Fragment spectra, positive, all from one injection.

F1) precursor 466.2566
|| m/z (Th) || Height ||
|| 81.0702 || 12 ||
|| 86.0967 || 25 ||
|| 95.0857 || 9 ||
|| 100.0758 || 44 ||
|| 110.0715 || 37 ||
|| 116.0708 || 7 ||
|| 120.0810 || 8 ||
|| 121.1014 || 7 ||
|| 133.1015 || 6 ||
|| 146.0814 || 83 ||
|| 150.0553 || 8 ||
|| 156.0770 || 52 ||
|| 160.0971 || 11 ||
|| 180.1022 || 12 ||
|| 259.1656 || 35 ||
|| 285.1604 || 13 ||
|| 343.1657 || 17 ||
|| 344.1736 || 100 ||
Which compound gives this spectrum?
Tentative composition C23H36N3O7+. Estimated probability 0.69. RT 3.1 min.
Fragment ions: 344.1736 = C19H24N2O4+•; 285.1604 = C17H21N2O2+ (loss of C6H15NO5); 259.1656 = C12H23N2O4+; 180.1022 = C10H14NO2+; 160.0971 = C7H14NO3+; 156.0770 = C6H10N3O2+; 150.0553 = C8H8NO2+; 146.0814 = C6H12NO3+; 133.1015 = C10H13+; 120.0810 = C8H10N+; 116.0708 = C5H10NO2+; 110.0715 = C5H8N3+; 100.0758 = C5H10NO+; 95.0857 = C7H11+; 86.0967 = C5H12N+; 81.0702 = C6H9+

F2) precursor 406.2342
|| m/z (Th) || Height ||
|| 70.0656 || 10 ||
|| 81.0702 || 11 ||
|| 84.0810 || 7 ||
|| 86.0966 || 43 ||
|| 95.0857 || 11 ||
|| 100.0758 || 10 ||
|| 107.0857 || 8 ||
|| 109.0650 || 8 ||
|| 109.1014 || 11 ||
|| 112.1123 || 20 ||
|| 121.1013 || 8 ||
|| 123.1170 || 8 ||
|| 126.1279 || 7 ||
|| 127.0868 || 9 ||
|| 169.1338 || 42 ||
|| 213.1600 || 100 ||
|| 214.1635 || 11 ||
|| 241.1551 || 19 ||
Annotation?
Likely formula C21H31N3O5 ([M+H]+, ion C21H32N3O5+). Estimated probability 0.77. RT 3.0 min.
Fragment ions: 241.1551 = C12H21N2O3+ (loss of C9H11NO2); 213.1600 = C11H21N2O2+ (loss of C10H11NO3); 169.1338 = C9H17N2O+; 127.0868 = C6H11N2O+; 126.1279 = C8H16N+; 123.1170 = C9H15+; 112.1123 = C7H14N+; 109.1014 = C8H13+; 109.0650 = C7H9O+; 107.0857 = C8H11+; 100.0758 = C5H10NO+; 95.0857 = C7H11+; 86.0966 = C5H12N+; 84.0810 = C5H10N+; 81.0702 = C6H9+; 70.0656 = C4H8N+

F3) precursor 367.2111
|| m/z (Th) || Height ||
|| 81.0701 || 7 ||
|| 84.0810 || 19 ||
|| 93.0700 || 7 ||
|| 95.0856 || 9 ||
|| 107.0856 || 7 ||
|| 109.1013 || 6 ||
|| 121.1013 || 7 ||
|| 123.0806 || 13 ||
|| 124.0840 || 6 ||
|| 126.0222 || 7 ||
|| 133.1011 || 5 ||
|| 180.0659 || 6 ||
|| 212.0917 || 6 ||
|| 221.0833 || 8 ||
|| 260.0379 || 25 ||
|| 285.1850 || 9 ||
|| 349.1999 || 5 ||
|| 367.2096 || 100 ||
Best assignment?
Mass differences fit H2O to 349.1999. Small ions: 133.1011 C10H13+, 123.0806 C8H11O+, 109.1013 C8H13+, 107.0856 C8H11+, 95.0856 C7H11+, 93.0700 C7H9+, 84.0810 C5H10N+, 81.0701 C6H9+. Formula: undetermined. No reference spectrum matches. RT 3.1 min.

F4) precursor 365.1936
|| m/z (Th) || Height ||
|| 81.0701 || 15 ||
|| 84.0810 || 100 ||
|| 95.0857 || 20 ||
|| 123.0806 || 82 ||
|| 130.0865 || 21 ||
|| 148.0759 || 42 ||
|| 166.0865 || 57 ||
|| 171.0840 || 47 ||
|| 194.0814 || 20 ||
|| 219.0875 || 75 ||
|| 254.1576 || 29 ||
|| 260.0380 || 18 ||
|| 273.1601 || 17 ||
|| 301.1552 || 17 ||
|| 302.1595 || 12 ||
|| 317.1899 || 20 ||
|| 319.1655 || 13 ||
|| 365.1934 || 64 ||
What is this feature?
Mass differences fit CH4S to 317.1899. Small ions: 166.0865 C9H12NO2+, 130.0865 C6H12NO2+, 123.0806 C8H11O+, 95.0857 C7H11+, 84.0810 C5H10N+, 81.0701 C6H9+. Candidate ion formulas, none certain: C16H33N2O3S2+ 0.14. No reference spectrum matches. RT 3.1 min.

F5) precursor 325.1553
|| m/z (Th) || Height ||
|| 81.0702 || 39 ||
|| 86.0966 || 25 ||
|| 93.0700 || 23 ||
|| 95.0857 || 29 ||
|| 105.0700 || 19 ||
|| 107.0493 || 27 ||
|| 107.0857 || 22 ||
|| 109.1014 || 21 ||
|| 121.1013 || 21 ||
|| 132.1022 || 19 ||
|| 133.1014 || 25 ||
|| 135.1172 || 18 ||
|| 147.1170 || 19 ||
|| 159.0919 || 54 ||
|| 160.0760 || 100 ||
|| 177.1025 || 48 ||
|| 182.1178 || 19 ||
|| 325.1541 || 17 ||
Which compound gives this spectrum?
[M+H]+ of C19H20N2O3; best candidate, uncertain: O=C(CCc1ccc(O)cc1)NCCc1c[nH]c2ccc(O)cc12. Estimated probability 0.54. RT 3.0 min.
Chance of each structure for C19H20N2O3 [M+H]+: O=C(CCc1ccc(O)cc1)NCCc1c[nH]c2ccc(O)cc12, p=0.54; other, p=0.46
Fragment ions: 325.1541 = C19H21N2O3+ (precursor); 182.1178 = C10H16NO2+ (loss of C9H5NO); 177.1025 = C10H13N2O+ (loss of C9H8O2); 160.0760 = C10H10NO+ (loss of C9H11NO2); 159.0919 = C10H11N2+ (loss of C9H10O3); 147.1170 = C11H15+ (loss of C8H6N2O3); 135.1172 = C10H15+ (loss of C9H6N2O3); 133.1014 = C10H13+ (loss of C9H8N2O3); 132.1022 = C6H14NO2+ (loss of C13H7NO); 109.1014 = C8H13+; 107.0857 = C8H11+; 107.0493 = C7H7O+; 105.0700 = C8H9+; 95.0857 = C7H11+; 93.0700 = C7H9+; 86.0966 = C5H12N+; 81.0702 = C6H9+

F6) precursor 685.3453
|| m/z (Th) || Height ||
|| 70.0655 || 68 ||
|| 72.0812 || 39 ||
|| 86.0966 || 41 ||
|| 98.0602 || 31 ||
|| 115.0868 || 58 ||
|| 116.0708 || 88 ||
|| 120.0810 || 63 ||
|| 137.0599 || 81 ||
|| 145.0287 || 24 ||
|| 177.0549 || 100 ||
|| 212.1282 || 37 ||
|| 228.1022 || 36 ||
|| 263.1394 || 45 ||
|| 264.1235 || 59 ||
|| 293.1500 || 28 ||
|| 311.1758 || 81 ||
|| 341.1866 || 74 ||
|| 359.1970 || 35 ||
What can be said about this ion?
Tentative composition C35H49N4O10+. Estimated probability 0.52. RT 3.1 min.
Fragment ions: 359.1970 = C20H27N2O4+; 341.1866 = C20H25N2O3+; 311.1758 = C19H23N2O2+; 293.1500 = C15H21N2O4+; 264.1235 = C14H18NO4+; 263.1394 = C14H19N2O3+; 228.1022 = C14H14NO2+; 212.1282 = C11H18NO3+; 177.0549 = C10H9O3+; 145.0287 = C9H5O2+; 137.0599 = C8H9O2+; 120.0810 = C8H10N+; 116.0708 = C5H10NO2+; 115.0868 = C5H11N2O+; 98.0602 = C5H8NO+; 86.0966 = C5H12N+; 72.0812 = C4H10N+; 70.0655 = C4H8N+

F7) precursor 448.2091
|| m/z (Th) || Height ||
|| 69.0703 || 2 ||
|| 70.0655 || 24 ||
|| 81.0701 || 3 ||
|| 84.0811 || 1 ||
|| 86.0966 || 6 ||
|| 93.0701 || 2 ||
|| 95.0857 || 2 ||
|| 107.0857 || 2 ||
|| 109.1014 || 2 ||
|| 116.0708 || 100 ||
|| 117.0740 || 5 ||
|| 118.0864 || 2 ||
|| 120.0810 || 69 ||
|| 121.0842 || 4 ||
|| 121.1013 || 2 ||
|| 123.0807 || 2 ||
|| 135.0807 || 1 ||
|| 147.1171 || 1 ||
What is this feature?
Likely formula C22H29N3O7 ([M+H]+, ion C22H30N3O7+). Likely class: Carboxylic acids and derivatives. Estimated probability 0.89. RT 3.1 min.
Fragment ions: 120.0810 = C8H10N+; 116.0708 = C5H10NO2+; 86.0966 = C5H12N+; 70.0655 = C4H8N+

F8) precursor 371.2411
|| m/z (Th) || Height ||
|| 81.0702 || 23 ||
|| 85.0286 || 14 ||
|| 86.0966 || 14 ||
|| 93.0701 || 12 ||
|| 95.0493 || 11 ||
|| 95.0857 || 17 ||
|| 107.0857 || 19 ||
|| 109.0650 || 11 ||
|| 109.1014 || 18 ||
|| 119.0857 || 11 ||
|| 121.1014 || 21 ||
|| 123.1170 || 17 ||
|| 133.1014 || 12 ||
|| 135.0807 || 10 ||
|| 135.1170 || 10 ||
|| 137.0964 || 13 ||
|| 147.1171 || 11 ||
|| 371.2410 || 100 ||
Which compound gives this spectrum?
Small ions: 147.1171 C11H15+, 137.0964 C9H13O+, 135.1170 C10H15+, 135.0807 C9H11O+, 133.1014 C10H13+, 123.1170 C9H15+, 119.0857 C9H11+, 109.1014 C8H13+, 109.0650 C7H9O+, 107.0857 C8H11+, 95.0857 C7H11+, 95.0493 C6H7O+, 93.0701 C7H9+, 86.0966 C5H12N+, 85.0286 C4H5O2+, 81.0702 C6H9+. Formula: undetermined. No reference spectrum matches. RT 3.1 min.

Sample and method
Sample origin: Mus musculus
Instrument: Q Exactive
Preparation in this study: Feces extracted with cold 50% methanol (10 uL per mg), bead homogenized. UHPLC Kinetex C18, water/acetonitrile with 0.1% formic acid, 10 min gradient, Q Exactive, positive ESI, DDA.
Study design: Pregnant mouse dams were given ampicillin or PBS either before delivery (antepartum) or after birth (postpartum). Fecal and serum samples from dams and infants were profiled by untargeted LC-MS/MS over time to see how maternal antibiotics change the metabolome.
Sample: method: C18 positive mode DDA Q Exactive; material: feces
Project: Maternal Infant Mouse Antibiotics
